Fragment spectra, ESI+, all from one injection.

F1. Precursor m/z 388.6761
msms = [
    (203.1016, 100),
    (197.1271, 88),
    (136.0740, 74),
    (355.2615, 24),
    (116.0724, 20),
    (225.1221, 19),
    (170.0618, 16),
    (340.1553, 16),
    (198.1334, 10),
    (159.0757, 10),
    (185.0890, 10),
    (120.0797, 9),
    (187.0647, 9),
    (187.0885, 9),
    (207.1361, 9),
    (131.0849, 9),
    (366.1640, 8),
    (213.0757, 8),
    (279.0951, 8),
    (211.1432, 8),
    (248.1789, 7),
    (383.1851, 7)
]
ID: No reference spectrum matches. Formula: undetermined. By mass alone: 159.0757 C6H11N2O3+, 131.0849 C10H11+, 120.0797 C8H10N+. RT = 7.5 min

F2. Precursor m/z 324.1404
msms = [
    (123.1146, 100),
    (155.0301, 76, "C5H8NaO4+ (C9H15NO2 lost)"),
    (277.1394, 55),
    (185.0732, 28),
    (115.0369, 25, "C3H8NaO3+"),
    (95.0861, 13, "C7H11+"),
    (213.0585, 13),
    (278.1440, 13),
    (324.1426, 12, "C14H23NNaO6+ (precursor)"),
    (152.0297, 10),
    (186.0850, 10),
    (124.1187, 8),
    (195.0740, 7),
    (156.0316, 7),
    (279.1150, 7),
    (169.0573, 7),
    (180.0400, 6),
    (257.0957, 6),
    (107.0840, 6),
    (160.0692, 6),
    (150.0643, 5),
    (193.0959, 5)
]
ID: C14H23NNaO6+; most likely C14H23NO6 as [M+Na]+. No structure assigned. (p = 0.81). RT = 7.7 min

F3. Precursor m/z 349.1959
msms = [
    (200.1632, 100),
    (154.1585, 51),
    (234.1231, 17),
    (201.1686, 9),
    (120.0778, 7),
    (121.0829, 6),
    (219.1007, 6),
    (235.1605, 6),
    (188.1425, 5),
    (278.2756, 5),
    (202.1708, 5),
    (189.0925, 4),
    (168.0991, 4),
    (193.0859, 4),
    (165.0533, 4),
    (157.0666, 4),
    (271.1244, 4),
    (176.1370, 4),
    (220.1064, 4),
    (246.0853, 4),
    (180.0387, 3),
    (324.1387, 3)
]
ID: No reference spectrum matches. Tentative formulas, best first: C15H29N2O7+, score 0.23. By mass alone: 154.1585 C10H20N+. RT = 7.8 min

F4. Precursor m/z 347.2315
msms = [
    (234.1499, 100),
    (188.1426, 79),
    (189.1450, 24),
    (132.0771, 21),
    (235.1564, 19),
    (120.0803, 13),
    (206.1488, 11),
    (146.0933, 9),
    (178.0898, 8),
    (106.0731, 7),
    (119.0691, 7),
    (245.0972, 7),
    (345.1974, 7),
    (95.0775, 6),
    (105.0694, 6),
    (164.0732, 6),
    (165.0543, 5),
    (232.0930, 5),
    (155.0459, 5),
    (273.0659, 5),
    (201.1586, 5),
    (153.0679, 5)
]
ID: Best ion formula, uncertain: C20H31N2O3+. A better scan would help confirm this. RT = 7.9 min

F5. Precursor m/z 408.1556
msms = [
    (170.0591, 100, "C11H8NO+"),
    (120.0794, 14, "C8H10N+"),
    (171.0606, 13),
    (169.0739, 10),
    (190.1583, 4),
    (172.0630, 4),
    (215.0890, 4),
    (249.1701, 4),
    (241.1510, 4),
    (130.0862, 3),
    (174.9703, 3),
    (188.0593, 3),
    (405.3304, 3),
    (365.1492, 3),
    (155.0175, 3),
    (229.0998, 3),
    (157.0796, 3),
    (172.0076, 3),
    (135.0698, 3),
    (142.0632, 3),
    (348.1571, 3)
]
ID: C22H22N3O5+; most likely C22H21N3O5 as [M+H]+. No structure assigned. (p = 0.77). RT = 8.2 min

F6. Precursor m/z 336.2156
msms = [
    (136.0730, 100),
    (165.0525, 68),
    (182.0788, 22),
    (119.0482, 16, "C8H7O+"),
    (188.0711, 12),
    (137.0791, 9),
    (123.0449, 7),
    (166.0498, 7, "C8H8NO3+ (C11H22O lost)"),
    (319.1739, 6),
    (179.1081, 6),
    (147.0412, 6),
    (170.0580, 6),
    (211.0851, 6),
    (164.0434, 6),
    (120.0875, 6),
    (274.1135, 5),
    (183.0805, 5),
    (189.9896, 5),
    (105.0626, 5),
    (239.1291, 5)
]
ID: Ion formula C19H30NO4+; adduct and structure open. A better scan would help confirm this. (p = 0.98). RT = 8.2 min

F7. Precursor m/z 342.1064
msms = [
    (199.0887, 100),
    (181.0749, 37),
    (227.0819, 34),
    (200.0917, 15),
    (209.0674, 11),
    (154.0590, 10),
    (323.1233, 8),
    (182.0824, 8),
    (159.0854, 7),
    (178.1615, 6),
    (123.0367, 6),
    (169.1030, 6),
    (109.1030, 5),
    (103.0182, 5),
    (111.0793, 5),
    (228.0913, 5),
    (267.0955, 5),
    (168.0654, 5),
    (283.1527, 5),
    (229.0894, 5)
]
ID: Ion formula C17H16N3O5+; adduct and structure open. A better scan would help confirm this. RT = 8.3 min

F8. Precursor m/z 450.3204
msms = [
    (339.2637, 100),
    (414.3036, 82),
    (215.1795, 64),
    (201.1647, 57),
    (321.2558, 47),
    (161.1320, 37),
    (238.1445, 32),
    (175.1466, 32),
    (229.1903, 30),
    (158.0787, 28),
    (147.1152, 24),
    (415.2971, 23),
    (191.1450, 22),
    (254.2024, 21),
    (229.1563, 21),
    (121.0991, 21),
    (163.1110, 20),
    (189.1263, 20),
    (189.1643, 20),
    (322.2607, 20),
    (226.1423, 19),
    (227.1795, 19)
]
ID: Ion formula C26H44NO5+; adduct and structure open. A better scan would help confirm this. RT = 8.5 min

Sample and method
Acquired on: maXis
Study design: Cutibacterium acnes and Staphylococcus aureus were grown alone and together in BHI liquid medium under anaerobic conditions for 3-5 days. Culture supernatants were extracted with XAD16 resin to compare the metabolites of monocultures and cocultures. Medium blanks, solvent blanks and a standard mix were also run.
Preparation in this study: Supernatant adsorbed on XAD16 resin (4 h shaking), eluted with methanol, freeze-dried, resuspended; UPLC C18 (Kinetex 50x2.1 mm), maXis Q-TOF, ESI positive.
Sample: medium: BHI liquid medium; run type: medium control; method: C18 reversed phase, ESI positive, maXis Q-TOF
Project: C.acnes and S.aureus BHI coculture Pos XAD
MassIVE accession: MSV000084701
